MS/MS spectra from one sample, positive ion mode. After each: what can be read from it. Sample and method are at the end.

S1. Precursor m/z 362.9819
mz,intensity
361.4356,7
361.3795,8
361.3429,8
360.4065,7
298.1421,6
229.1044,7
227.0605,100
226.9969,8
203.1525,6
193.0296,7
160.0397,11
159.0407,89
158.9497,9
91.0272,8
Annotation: Reads as inorganic or metal-containing ion. This scan alone may not settle the call. Confidence 0.66. Retention 662 s.

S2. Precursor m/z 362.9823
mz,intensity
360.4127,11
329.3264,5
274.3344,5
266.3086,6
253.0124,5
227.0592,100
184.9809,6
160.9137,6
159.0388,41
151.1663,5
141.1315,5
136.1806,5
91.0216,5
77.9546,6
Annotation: Reads as inorganic or metal-containing ion. This scan alone may not settle the call. Confidence 0.69. Retention 660 s.

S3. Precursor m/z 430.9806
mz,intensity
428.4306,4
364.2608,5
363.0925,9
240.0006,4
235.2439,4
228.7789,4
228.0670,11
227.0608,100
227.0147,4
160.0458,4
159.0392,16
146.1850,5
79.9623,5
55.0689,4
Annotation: Reads as inorganic or metal-containing ion. This scan alone may not settle the call. Confidence 0.72. Retention 645 s.

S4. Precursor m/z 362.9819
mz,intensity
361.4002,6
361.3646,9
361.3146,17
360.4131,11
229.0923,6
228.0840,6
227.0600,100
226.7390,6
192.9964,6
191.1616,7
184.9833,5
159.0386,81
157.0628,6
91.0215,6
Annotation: Reads as inorganic or metal-containing ion. This scan alone may not settle the call. Confidence 0.67. Retention 693 s.

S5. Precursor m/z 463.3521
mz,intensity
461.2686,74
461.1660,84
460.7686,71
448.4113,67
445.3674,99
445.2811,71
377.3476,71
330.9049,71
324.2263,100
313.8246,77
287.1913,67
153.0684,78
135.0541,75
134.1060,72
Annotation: Ion formula probably C30H48NaO2+. Another ion of the same compound would help confirm this. Some main peaks are unassigned, so the spectrum may be mixed. Retention 567 s.

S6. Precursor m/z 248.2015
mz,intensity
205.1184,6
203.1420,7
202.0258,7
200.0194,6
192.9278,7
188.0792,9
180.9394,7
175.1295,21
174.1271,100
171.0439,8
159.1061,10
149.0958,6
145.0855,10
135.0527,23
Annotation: Ion C16H26NO+, likely [M+H]+ of C16H25NO; structure open. Confidence 0.88. Retention 351 s.
Candidates for C16H25NO [M+H]+, with the chance of each: Butidrine, CCC(C)NCC(O)c1ccc2c(c1)CCCC2, p=0.46 | not listed, p=0.54

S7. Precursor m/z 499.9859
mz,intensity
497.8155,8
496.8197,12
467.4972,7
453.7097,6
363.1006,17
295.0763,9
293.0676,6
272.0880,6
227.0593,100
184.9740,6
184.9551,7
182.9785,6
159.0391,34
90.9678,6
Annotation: Reads as inorganic or metal-containing ion. This scan alone may not settle the call. Confidence 0.66. Retention 728 s.

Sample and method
Organism: Cyanobacteria
Acquired on: maXis
Preparation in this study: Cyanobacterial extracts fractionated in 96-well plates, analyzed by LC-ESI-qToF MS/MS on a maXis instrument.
Method: LC-ESI-qToF MS/MS, maXis
Study: Cyanobacteria
